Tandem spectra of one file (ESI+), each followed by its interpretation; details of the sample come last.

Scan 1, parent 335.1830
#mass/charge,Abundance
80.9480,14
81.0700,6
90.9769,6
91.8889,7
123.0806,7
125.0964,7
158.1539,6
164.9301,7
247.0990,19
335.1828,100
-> Ion formula C17H28NaO5+; adduct and structure open. This ion alone may not settle the call. Elutes at 3.6 min.

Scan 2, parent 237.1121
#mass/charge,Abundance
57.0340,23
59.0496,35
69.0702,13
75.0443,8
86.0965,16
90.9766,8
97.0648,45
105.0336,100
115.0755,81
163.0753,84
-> Low-mass fragments fit 115.0755 C6H11O2+, 97.0648 C6H9O+, 86.0965 C5H12N+, 75.0443 C3H7O2+, 69.0702 C5H9+, 59.0496 C3H7O+, 57.0340 C3H5O+. Often a marker: 86.0965 (leucine or isoleucine immonium); isomers are possible. Elutes at 4.1 min.

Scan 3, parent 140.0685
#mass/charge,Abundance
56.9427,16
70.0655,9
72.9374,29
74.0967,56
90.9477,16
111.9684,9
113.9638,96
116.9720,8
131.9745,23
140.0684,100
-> Low-mass fragments fit 70.0655 C4H8N+. Elutes at 4.0 min.

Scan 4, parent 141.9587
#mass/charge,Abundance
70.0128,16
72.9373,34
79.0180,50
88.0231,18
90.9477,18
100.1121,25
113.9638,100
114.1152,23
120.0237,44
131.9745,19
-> Likely iron adduct ion: FeC3H4NO2+. Confidence 0.97. Elutes at 3.9 min.

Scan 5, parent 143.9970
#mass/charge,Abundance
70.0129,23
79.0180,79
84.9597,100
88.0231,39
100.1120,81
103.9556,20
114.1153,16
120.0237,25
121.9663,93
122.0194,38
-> Low-mass fragments fit 79.0180 C5H3O+. Elutes at 4.0 min.

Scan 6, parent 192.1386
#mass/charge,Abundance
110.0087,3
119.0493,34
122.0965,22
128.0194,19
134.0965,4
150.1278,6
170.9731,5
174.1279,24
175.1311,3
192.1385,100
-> Likely formula C12H17NO ([M+H]+, ion C12H18NO+). Confidence 0.75. Elutes at 4.0 min.
Fragment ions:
- m/z 119.0493 C8H7O+ (loss of C4H11N)
- m/z 122.0965 C8H12N+ (loss of C4H6O)
- m/z 134.0965 C9H12N+ (loss of C3H6O)
- m/z 150.1278 C10H16N+ (loss of C2H2O)
- m/z 174.1279 C12H16N+ (loss of H2O)
- m/z 192.1385 C12H18NO+ precursor
Possible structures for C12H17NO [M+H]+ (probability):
- DEET, CCN(CC)C(=O)c1cccc(C)c1: 35%
- N,N-diethyl-4-methylbenzamide, CCN(CC)C(=O)c1ccc(C)cc1: 7%
- other: 58%

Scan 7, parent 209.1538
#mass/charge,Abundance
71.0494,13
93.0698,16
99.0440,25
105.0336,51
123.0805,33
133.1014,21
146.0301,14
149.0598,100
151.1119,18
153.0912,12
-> Best ion formula, uncertain: C13H21O2+. Confidence 0.67. Elutes at 4.0 min.
Fragment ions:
- m/z 71.0494 C4H7O+ (loss of C9H14O)
- m/z 93.0698 C7H9+ (loss of C6H12O2)
- m/z 99.0440 C5H7O2+ (loss of C8H14)
- m/z 105.0336 C7H5O+ (loss of C6H16O)
- m/z 123.0805 C8H11O+ (loss of C5H10O)
- m/z 133.1014 C10H13+ (loss of C3H8O2)
- m/z 151.1119 C10H15O+ (loss of C3H6O)
- m/z 153.0912 C9H13O2+ (loss of C4H8)

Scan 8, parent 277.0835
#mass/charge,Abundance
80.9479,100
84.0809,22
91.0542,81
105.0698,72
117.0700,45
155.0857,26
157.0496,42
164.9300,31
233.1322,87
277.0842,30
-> Low-mass fragments fit 157.0496 C7H9O4+, 155.0857 C12H11+, 117.0700 C9H9+, 105.0698 C8H9+, 91.0542 C7H7+, 84.0809 C5H10N+. Often a marker: 91.0542 (benzyl or tropylium), 84.0809 (lysine or pipecolate immonium); isomers are possible. Elutes at 3.8 min.

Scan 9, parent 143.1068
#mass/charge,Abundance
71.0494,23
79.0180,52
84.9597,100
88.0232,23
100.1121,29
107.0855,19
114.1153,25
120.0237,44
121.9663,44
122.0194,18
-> Best ion formula, uncertain: C8H15O2+. Much of the strong signal is not assigned to this ion. Elutes at 3.8 min.

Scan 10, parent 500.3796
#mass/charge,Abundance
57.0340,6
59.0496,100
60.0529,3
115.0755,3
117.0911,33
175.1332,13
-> Likely PPG (8), CC(O)COC(C)COC(C)COC(C)COC(C)COC(C)COC(C)COC(C)CO (C24H50O9, [M+NH4]+). Class: Organooxygen compounds. Confidence 0.71. Elutes at 4.0 min.
Fragment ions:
- m/z 57.0340 C3H5O+
- m/z 59.0496 C3H7O+
- m/z 117.0911 C6H13O2+
- m/z 175.1332 C9H19O3+
Possible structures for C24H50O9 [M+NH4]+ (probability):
- PPG (8), CC(O)COC(C)COC(C)COC(C)COC(C)COC(C)COC(C)COC(C)CO: 71%
- CC(O)COC(C)COC(C)COC(C)COCC(C)OCC(C)OCC(C)OCC(C)O: 6%
- other: 23%

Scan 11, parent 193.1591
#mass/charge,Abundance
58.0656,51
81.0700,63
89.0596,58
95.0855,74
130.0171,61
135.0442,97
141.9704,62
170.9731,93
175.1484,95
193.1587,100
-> Ion formula C13H21O+; adduct and structure open. Confidence 0.97. Elutes at 4.1 min.
Fragment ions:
- m/z 81.0700 C6H9+ (loss of C7H12O)
- m/z 95.0855 C7H11+ (loss of C6H10O)
- m/z 175.1484 C13H19+ (loss of H2O)
- m/z 193.1587 C13H21O+ precursor

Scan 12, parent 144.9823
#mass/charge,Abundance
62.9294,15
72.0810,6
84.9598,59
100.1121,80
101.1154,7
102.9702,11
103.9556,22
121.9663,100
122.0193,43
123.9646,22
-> Likely inorganic or metal-containing ion. Confidence 0.80. Elutes at 4.0 min.

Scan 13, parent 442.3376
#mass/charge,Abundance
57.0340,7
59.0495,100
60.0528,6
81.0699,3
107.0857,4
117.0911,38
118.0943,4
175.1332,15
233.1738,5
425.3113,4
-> Likely PPG (7), CC(O)COC(C)COC(C)COC(C)COC(C)COC(C)COC(C)CO (C21H44O8, [M+NH4]+). Class: Organooxygen compounds. Confidence 0.83. Elutes at 3.7 min.
Fragment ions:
- m/z 57.0340 C3H5O+
- m/z 59.0495 C3H7O+
- m/z 117.0911 C6H13O2+
- m/z 175.1332 C9H19O3+
Possible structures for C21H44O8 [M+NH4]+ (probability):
- PPG (7), CC(O)COC(C)COC(C)COC(C)COC(C)COC(C)COC(C)CO: 83%
- CC(O)COCC(C)OCC(C)OCC(C)OCC(C)OCC(C)OCC(C)O: 3%
- other: 14%

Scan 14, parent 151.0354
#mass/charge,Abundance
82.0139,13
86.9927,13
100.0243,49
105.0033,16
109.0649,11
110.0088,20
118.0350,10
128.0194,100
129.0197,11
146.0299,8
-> Likely magnesium adduct ion: MgC5H7N2O2+. Confidence 0.79. Elutes at 3.7 min.

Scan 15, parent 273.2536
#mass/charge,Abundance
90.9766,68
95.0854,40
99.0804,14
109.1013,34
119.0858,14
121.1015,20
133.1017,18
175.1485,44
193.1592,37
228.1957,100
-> Losses from the precursor: C2H7N to 228.1957. Low-mass fragments fit 109.1013 C8H13+, 99.0804 C6H11O+, 95.0854 C7H11+. Elutes at 4.1 min.

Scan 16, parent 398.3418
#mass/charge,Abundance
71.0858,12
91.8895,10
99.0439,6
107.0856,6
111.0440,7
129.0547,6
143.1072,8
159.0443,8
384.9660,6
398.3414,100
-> Best ion formula, uncertain: C27H44NO+. A better scan would help confirm this. Elutes at 3.9 min.

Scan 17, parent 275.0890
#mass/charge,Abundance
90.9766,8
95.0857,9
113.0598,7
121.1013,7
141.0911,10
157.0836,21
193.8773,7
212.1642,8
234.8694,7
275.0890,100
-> Ion formula C13H16NaO5+; adduct and structure open. This ion alone may not settle the call. Elutes at 4.0 min.

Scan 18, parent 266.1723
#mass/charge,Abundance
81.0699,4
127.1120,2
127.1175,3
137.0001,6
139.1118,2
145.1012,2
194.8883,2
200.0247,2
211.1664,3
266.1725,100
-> Best ion formula, uncertain: C13H25NNaO3+. A better scan would help confirm this. Elutes at 3.8 min.

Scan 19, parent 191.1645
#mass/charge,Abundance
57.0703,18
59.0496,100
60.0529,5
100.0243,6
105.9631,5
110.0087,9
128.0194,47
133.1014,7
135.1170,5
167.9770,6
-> Likely formula C10H22O3 ([M+H]+, ion C10H23O3+). Class: Organooxygen compounds. Confidence 0.90. Elutes at 3.7 min.
Fragment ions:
- m/z 57.0703 C4H9+ (loss of C6H14O3)
- m/z 59.0496 C3H7O+ (loss of C7H16O2)
Possible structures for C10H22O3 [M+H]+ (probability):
- 1-(1-butoxypropan-2-yloxy)propan-2-ol, CCCCOCC(C)OCC(C)O: 27%
- 2-(2-butoxypropoxy)propan-1-ol, CCCCOC(C)COC(C)CO: 5%
- 3-(3-butoxypropoxy)propan-1-ol, CCCCOCCCOCCCO (in silico): 3%
- 1-(2-butoxypropoxy)propan-2-ol, CCCCOC(C)COCC(C)O: 3%
- other: 62%

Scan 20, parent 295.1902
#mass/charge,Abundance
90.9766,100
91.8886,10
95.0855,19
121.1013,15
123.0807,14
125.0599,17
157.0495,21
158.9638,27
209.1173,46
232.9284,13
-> Best ion formula, uncertain: C17H27O4+. Much of the strong signal is not assigned to this ion. Elutes at 3.7 min.

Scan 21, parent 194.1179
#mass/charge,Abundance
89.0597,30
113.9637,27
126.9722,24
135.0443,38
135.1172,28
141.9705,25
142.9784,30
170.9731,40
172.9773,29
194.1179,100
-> Best ion formula, uncertain: C11H16NO2+. A better scan would help confirm this. Much of the strong signal is not assigned to this ion. Elutes at 3.7 min.

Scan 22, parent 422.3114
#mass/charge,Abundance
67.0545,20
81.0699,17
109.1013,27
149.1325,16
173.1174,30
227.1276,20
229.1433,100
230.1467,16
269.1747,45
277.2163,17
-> A weak lead: MG 18:1;O3, C21H40O7, [M+NH4]+. Confidence 0.55. Elutes at 3.7 min.
Fragment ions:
- m/z 67.0545 C5H7+
- m/z 81.0699 C6H9+
- m/z 109.1013 C8H13+
- m/z 149.1325 C11H17+
- m/z 173.1174 C9H17O3+
- m/z 227.1276 C12H19O4+ (loss of C9H25NO3)
- m/z 229.1433 C12H21O4+ (loss of C9H23NO3)
- m/z 277.2163 C18H29O2+ (loss of C3H15NO5)

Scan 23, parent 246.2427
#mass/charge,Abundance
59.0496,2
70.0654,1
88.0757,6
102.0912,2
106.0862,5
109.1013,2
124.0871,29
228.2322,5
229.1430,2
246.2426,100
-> Ion formula C14H32NO2+; adduct and structure open. Elutes at 3.7 min.

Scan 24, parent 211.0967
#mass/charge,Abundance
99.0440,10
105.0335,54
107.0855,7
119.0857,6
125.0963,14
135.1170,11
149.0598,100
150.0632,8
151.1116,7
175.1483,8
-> Tentatively 2-(2-Hydroxyethoxy)ethyl benzoate, O=C(OCCOCCO)c1ccccc1 (C11H14O4, [M+H]+). Class: Benzene and substituted derivatives. Confidence 0.52. Elutes at 3.7 min.
Fragment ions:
- m/z 99.0440 C5H7O2+ (loss of C6H8O2)
- m/z 105.0335 C7H5O+ (loss of C4H10O3)
- m/z 107.0855 C8H11+ (loss of C3H4O4)
- m/z 119.0857 C9H11+ (loss of C2H4O4)
- m/z 125.0963 C8H13O+ (loss of C3H2O3)
- m/z 149.0598 C9H9O2+ (loss of C2H6O2)
Possible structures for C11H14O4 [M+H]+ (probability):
- 2-(2-Hydroxyethoxy)ethyl benzoate, O=C(OCCOCCO)c1ccccc1: 52%
- other: 48%

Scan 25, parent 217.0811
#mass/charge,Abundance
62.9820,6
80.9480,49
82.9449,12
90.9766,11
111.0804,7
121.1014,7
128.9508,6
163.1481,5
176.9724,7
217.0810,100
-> No annotation. Elutes at 3.6 min.

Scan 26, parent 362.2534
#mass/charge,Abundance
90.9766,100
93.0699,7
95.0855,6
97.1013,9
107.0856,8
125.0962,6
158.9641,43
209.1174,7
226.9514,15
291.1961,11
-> Likely formula C18H32O6 ([M+NH4]+, ion C18H36NO6+). Much of the strong signal is not assigned to this ion. Elutes at 4.1 min.

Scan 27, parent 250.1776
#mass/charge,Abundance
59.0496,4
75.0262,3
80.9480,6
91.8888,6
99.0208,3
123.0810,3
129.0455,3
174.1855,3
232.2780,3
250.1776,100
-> Ion formula C13H25NNaO2+; adduct and structure open. This ion alone may not settle the call. Elutes at 4.0 min.

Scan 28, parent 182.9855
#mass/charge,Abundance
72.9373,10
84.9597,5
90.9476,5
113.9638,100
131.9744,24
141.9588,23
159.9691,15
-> Likely inorganic or metal-containing ion. Confidence 0.80. Elutes at 3.6 min.

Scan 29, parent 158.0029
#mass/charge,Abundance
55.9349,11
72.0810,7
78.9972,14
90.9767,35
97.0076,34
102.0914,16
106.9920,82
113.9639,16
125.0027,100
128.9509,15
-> No confident match or formula. Elutes at 4.1 min.

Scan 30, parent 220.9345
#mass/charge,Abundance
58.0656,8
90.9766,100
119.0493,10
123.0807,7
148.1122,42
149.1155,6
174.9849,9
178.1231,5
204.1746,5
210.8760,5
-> No confident match or formula. Elutes at 3.6 min.

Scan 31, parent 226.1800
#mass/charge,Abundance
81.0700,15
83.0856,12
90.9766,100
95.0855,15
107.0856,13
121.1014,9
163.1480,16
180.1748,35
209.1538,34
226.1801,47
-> Best ion formula, uncertain: C13H24NO2+. Confidence 0.88. Elutes at 3.8 min.
Fragment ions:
- m/z 81.0700 C6H9+ (loss of C7H15NO2)
- m/z 83.0856 C6H11+ (loss of C7H13NO2)
- m/z 95.0855 C7H11+ (loss of C6H13NO2)
- m/z 107.0856 C8H11+ (loss of C5H13NO2)
- m/z 121.1014 C9H13+ (loss of C4H11NO2)
- m/z 163.1480 C12H19+ (loss of CH5NO2)
- m/z 180.1748 C12H22N+ (loss of CH2O2)
- m/z 209.1538 C13H21O2+ (loss of NH3)
- m/z 226.1801 C13H24NO2+ precursor

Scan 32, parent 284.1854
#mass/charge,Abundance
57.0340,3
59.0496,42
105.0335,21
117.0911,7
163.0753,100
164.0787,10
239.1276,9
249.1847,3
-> Best ion formula, uncertain: C15H26NO4+. Much of the strong signal is not assigned to this ion. Elutes at 3.9 min.

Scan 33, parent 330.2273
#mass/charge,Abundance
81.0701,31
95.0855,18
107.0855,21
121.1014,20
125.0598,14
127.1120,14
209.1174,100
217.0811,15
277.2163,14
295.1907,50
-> Likely formula C17H28O5 ([M+NH4]+, ion C17H32NO5+). Confidence 0.95. Elutes at 3.7 min.
Fragment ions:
- m/z 81.0701 C6H9+
- m/z 95.0855 C7H11+
- m/z 107.0855 C8H11+
- m/z 121.1014 C9H13+
- m/z 125.0598 C7H9O2+
- m/z 127.1120 C8H15O+
- m/z 295.1907 C17H27O4+ (loss of H2O + NH3)

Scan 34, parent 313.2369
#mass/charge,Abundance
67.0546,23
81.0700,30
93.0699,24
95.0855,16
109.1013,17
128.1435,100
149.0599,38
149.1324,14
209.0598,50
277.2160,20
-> Likely formula C18H32O4 ([M+H]+, ion C18H33O4+). Confidence 0.76. Elutes at 3.9 min.
Fragment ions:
- m/z 67.0546 C5H7+
- m/z 81.0700 C6H9+
- m/z 93.0699 C7H9+
- m/z 95.0855 C7H11+
- m/z 109.1013 C8H13+
- m/z 149.0599 C9H9O2+ (loss of C9H24O2)
- m/z 149.1324 C11H17+ (loss of C7H16O4)
- m/z 277.2160 C18H29O2+ (loss of 2 H2O)

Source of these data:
Source: Homo sapiens
Instrument: Q Exactive
Sample: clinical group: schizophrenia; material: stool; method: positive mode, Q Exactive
Study: Schizophrenia and aging study
Repository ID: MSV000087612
